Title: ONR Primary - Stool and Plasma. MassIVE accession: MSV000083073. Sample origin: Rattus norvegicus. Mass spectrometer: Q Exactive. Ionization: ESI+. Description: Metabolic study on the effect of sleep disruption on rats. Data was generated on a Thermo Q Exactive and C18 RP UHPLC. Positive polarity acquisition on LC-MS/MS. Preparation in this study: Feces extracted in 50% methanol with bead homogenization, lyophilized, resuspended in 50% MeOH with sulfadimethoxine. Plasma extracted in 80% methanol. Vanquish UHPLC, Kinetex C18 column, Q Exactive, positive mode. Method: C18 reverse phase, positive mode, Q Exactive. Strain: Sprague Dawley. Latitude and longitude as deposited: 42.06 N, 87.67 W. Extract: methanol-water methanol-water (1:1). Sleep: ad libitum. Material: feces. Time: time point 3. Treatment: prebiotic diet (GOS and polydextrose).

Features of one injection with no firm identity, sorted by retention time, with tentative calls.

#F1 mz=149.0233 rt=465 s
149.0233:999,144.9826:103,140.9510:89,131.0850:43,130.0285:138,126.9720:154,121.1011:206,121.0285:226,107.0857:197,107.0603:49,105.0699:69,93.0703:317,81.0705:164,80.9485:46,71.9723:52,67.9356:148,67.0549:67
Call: Tentative composition C8H5O3+.

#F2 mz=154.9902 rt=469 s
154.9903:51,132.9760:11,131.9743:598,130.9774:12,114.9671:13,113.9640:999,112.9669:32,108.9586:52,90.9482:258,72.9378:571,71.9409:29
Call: Reads as inorganic or metal-containing ion.

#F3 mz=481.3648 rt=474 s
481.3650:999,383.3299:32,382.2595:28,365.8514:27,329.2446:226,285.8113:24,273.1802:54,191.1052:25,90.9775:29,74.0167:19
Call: Tentative composition C30H50NaO3+. This scan alone may not settle the call.
Fragment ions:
- 191.1052 C10H16NaO2+
- 329.2446 C20H34NaO2+ (loss of C10H16O)
- 481.3650 C30H50NaO3+ (precursor)

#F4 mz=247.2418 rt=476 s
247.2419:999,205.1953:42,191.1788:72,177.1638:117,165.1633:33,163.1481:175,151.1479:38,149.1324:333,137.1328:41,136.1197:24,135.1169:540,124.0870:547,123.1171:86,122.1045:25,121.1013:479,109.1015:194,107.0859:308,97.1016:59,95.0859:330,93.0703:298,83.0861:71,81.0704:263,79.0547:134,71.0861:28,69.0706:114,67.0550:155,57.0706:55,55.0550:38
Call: Ion formula C18H31+; adduct and structure open.
Fragment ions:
- 55.0550 C4H7+ (loss of C14H24)
- 57.0706 C4H9+ (loss of C14H22)
- 67.0550 C5H7+ (loss of C13H24)
- 69.0706 C5H9+ (loss of C13H22)
- 71.0861 C5H11+ (loss of C13H20)
- 79.0547 C6H7+ (loss of C12H24)
- 81.0704 C6H9+ (loss of C12H22)
- 83.0861 C6H11+ (loss of C12H20)
- 93.0703 C7H9+ (loss of C11H22)
- 95.0859 C7H11+ (loss of C11H20)
- 97.1016 C7H13+ (loss of C11H18)
- 107.0859 C8H11+ (loss of C10H20)
- 109.1015 C8H13+ (loss of C10H18)
- 121.1013 C9H13+ (loss of C9H18)
- 123.1171 C9H15+ (loss of C9H16)
- 135.1169 C10H15+ (loss of C8H16)
- 137.1328 C10H17+ (loss of C8H14)
- 149.1324 C11H17+ (loss of C7H14)
- 151.1479 C11H19+ (loss of C7H12)
- 163.1481 C12H19+ (loss of C6H12)
- 165.1633 C12H21+ (loss of C6H10)
- 177.1638 C13H21+ (loss of C5H10)
- 191.1788 C14H23+ (loss of C4H8)
- 205.1953 C15H25+ (loss of C3H6)
- 247.2419 C18H31+ (precursor)

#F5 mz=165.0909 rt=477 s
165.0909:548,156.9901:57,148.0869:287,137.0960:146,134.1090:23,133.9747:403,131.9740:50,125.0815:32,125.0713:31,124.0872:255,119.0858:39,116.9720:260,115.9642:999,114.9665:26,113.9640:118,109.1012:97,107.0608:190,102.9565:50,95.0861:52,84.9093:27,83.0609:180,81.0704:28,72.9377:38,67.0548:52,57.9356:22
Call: Tentative composition C10H13O2+. Some main peaks are unassigned, so the spectrum may be mixed.

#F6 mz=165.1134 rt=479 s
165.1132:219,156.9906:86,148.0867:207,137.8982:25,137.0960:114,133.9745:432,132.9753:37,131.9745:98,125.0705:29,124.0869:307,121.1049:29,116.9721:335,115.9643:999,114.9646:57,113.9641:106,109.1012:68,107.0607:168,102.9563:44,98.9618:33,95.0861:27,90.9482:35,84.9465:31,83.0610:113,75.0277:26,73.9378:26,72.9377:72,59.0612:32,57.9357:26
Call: Tentative composition C8H13N4+. Some main peaks are unassigned, so the spectrum may be mixed.

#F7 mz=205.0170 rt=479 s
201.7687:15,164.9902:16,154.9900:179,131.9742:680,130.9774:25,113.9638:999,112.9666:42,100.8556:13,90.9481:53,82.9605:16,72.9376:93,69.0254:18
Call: Reads as inorganic or metal-containing ion.

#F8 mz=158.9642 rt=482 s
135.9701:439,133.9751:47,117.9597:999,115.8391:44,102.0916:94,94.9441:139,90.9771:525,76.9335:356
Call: Reads as inorganic or metal-containing ion.

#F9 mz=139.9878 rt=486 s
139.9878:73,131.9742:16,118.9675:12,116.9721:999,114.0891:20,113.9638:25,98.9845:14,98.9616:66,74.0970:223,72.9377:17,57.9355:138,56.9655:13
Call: Reads as inorganic or metal-containing ion.

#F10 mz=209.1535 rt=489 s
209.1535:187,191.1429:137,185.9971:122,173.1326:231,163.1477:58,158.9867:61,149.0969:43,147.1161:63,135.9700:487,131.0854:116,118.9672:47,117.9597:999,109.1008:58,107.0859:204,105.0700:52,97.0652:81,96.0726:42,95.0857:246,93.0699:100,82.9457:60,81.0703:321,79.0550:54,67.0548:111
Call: Ion formula C13H21O2+; adduct and structure open. Some main peaks are unassigned, so the spectrum may be mixed.

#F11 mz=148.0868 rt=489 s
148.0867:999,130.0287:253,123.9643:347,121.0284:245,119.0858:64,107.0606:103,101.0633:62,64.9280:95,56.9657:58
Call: Tentative composition C8H10N3+. This scan alone may not settle the call.

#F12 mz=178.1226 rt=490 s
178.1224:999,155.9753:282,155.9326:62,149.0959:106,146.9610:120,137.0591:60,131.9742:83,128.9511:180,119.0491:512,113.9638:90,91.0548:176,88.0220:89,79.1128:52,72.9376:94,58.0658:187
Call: Ion formula C11H16NO+; adduct and structure open.

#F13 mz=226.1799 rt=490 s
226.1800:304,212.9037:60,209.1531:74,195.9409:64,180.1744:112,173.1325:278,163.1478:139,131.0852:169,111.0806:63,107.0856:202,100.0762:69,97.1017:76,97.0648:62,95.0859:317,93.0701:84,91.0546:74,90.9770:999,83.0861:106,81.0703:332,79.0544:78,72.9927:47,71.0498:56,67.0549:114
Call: Ion formula C13H24NO2+; adduct and structure open. This scan alone may not settle the call.
Fragment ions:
- 67.0549 C5H7+ (loss of C8H17NO2)
- 71.0498 C4H7O+ (loss of C9H17NO)
- 79.0544 C6H7+ (loss of C7H17NO2)
- 81.0703 C6H9+ (loss of C7H15NO2)
- 83.0861 C6H11+ (loss of C7H13NO2)
- 91.0546 C7H7+ (loss of C6H17NO2)
- 93.0701 C7H9+ (loss of C6H15NO2)
- 95.0859 C7H11+ (loss of C6H13NO2)
- 97.0648 C6H9O+ (loss of C7H15NO)
- 97.1017 C7H13+ (loss of C6H11NO2)
- 100.0762 C5H10NO+ (loss of C8H14O)
- 107.0856 C8H11+ (loss of C5H13NO2)
- 111.0806 C7H11O+ (loss of C6H13NO)
- 131.0852 C10H11+ (loss of C3H13NO2)
- 163.1478 C12H19+ (loss of CH5NO2)
- 173.1325 C13H17+ (loss of 2 H2O + NH3)
- 180.1744 C12H22N+ (loss of CH2O2)
- 209.1531 C13H21O2+ (loss of NH3)
- 226.1800 C13H24NO2+ (precursor)

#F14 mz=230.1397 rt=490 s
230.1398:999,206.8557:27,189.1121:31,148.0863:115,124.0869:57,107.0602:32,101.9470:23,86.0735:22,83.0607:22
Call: [M+H]+ of C12H15N5; best candidate, uncertain: Cc1cc(Nc2cc(C)nc(C)n2)nc(C)n1. This scan alone may not settle the call.
Structure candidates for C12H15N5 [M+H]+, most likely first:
- Cc1cc(Nc2cc(C)nc(C)n2)nc(C)n1 (0.58)
- Cc1cc(C)nc(Nc2nc(C)cc(C)n2)n1 (0.04)
- other (0.38)
Fragment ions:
- 83.0607 C4H7N2+ (loss of C8H9N3)
- 107.0602 C6H7N2+ (loss of C6H9N3)
- 124.0869 C6H10N3+ (loss of C6H6N2)
- 148.0863 C8H10N3+ (loss of C4H6N2)
- 230.1398 C12H16N5+ (precursor)

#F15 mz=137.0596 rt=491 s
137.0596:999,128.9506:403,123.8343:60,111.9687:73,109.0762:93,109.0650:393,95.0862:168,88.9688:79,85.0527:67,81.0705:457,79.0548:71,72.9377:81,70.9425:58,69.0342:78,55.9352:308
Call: Ion formula C8H9O2+; adduct and structure open.

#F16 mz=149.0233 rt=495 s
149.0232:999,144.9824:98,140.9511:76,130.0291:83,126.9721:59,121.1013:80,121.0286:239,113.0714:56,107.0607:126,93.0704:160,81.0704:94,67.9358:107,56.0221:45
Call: Tentative composition C8H5O3+.

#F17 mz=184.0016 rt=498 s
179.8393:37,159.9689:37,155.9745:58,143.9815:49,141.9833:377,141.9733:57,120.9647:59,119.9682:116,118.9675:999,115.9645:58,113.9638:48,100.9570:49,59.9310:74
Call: Reads as inorganic or metal-containing ion.

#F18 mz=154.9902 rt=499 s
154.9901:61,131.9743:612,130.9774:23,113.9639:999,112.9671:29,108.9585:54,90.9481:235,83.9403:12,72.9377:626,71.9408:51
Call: Reads as inorganic or metal-containing ion.

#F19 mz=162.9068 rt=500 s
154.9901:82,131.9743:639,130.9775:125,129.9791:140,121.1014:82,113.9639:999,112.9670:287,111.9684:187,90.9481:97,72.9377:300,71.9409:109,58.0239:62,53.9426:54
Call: Reads as inorganic or metal-containing ion.
